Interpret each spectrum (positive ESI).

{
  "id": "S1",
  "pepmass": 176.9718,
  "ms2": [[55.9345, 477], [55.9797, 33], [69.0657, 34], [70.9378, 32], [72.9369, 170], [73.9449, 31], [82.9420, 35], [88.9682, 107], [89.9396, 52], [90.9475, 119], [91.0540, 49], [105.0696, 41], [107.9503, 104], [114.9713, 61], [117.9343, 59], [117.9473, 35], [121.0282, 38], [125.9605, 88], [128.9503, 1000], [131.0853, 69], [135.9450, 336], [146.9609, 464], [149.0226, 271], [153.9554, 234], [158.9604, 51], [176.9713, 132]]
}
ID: Likely inorganic or metal-containing ion. (p = 0.80). It comes off at 3.5 min.

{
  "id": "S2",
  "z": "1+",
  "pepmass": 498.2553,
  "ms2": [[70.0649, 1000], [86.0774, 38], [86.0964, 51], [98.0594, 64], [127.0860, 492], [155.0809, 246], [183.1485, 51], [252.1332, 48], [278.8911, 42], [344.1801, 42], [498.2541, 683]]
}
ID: Best ion formula, uncertain: C22H36N5O8+. Another ion of the same compound would help confirm this. (p = 0.53). It comes off at 3.5 min.
Annotated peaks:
  70.0649 = C4H8N+
  86.0964 = C5H12N+
  98.0594 = C5H8NO+
  127.0860 = C6H11N2O+
  155.0809 = C7H11N2O2+
  183.1485 = C10H19N2O+
  252.1332 = C12H18N3O3+
  344.1801 = C15H26N3O6+
  498.2541 = C22H36N5O8+ (precursor)

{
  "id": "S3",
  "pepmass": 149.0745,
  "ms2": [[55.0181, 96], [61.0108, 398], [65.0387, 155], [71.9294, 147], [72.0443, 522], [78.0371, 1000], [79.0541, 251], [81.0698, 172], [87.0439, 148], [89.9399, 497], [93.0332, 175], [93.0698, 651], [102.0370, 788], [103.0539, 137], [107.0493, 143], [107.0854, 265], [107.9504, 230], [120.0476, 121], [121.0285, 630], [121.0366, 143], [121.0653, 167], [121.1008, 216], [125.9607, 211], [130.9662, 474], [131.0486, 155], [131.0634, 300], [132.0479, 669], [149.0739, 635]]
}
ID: The ion is C5H13N2OS+. A better scan would help confirm this. It comes off at 3.4 min.

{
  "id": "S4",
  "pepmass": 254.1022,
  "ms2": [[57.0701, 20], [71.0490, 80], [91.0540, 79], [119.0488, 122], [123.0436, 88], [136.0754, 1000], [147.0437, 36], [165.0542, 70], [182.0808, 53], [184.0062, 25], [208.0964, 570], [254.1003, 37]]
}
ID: Tentatively N-Lactoyl-tyrosine (N-Lac-Tyr), CC(O)C(=O)NC(Cc1ccc(O)cc1)C(=O)O (C12H15NO5, [M+H]+). (p = 0.64). It comes off at 3.3 min.
Annotated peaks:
  71.0490 = C4H7O+
  91.0540 = C7H7+
  119.0488 = C8H7O+
  123.0436 = C7H7O2+
  136.0754 = C8H10NO+
  165.0542 = C9H9O3+ (loss of C3H7NO2)
  182.0808 = C9H12NO3+ (loss of C3H4O2)
  208.0964 = C11H14NO3+ (loss of CH2O2)
  254.1003 = C12H16NO5+ (precursor)
Candidates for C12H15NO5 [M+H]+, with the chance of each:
  N-Lactoyl-tyrosine (N-Lac-Tyr), CC(O)C(=O)NC(Cc1ccc(O)cc1)C(=O)O 64%
  none of these 36%

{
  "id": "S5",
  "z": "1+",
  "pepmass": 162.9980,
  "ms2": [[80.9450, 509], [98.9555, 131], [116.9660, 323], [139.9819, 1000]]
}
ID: Likely inorganic or metal-containing ion. (p = 0.80). It comes off at 3.3 min.

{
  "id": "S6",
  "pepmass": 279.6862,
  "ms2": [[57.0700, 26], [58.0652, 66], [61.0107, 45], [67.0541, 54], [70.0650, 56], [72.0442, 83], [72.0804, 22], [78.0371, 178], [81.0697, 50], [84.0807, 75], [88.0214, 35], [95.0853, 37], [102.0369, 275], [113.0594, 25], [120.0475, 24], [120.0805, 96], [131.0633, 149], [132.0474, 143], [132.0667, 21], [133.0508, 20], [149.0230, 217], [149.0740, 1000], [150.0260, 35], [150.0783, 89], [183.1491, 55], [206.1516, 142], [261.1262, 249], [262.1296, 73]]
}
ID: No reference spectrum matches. No confident formula. Low-mass fragments fit 72.0442 C3H6NO+, 70.0650 C4H8N+, 67.0541 C5H7+, 58.0652 C3H8N+. It comes off at 3.5 min.

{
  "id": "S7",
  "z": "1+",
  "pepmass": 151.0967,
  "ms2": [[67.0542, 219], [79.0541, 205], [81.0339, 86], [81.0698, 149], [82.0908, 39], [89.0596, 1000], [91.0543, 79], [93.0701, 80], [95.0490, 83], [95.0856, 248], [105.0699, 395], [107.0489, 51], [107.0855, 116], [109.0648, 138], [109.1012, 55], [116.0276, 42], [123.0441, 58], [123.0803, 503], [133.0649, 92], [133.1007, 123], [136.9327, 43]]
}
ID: [M+H]+ of C6H14O4, probably Triethylene glycol, OCCOCCOCCO. It comes off at 3.4 min.

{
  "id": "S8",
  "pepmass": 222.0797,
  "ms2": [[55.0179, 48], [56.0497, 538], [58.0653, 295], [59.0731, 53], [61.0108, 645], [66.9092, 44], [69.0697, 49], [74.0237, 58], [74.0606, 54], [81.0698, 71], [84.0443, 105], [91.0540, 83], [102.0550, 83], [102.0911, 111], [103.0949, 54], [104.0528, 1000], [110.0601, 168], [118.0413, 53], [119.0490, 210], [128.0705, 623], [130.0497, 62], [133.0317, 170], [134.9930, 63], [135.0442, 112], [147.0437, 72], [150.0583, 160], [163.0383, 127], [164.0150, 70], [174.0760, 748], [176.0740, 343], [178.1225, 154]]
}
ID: [M+H]+ of C8H15NO4S, probably N-lactoyl-Methionine, CSCCC(NC(=O)C(C)O)C(=O)O. (p = 0.75). It comes off at 3.4 min.
Annotated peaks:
  55.0179 = C3H3O+
  56.0497 = C3H6N+
  58.0653 = C3H8N+
  61.0108 = C2H5S+
  69.0697 = C5H9+
  74.0237 = C2H4NO2+
  74.0606 = C3H8NO+
  81.0698 = C6H9+
  84.0443 = C4H6NO+
  91.0540 = C7H7+
  102.0550 = C4H8NO2+
  102.0911 = C5H12NO+
  104.0528 = C4H10NS+
  110.0601 = C6H8NO+
  119.0490 = C8H7O+
  128.0705 = C6H10NO2+ (loss of C2H6O2S)
  130.0497 = C5H8NO3+ (loss of C3H8OS)
  133.0317 = C5H9O2S+ (piece *C(CCSC)C(=O)O)
  135.0442 = C8H7O2+ (loss of H9NO2S)
  150.0583 = C5H12NO2S+ (piece *NC(CCSC)C(=O)O)
  174.0760 = C7H12NO4+ (loss of CH4S)
  176.0740 = C7H14NO2S+ (loss of CH2O2)
Candidates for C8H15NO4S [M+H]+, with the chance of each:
  N-lactoyl-Methionine, CSCCC(NC(=O)C(C)O)C(=O)O 75%
  none of these 25%

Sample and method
Sample origin: Mus musculus
Instrument: Q Exactive
Study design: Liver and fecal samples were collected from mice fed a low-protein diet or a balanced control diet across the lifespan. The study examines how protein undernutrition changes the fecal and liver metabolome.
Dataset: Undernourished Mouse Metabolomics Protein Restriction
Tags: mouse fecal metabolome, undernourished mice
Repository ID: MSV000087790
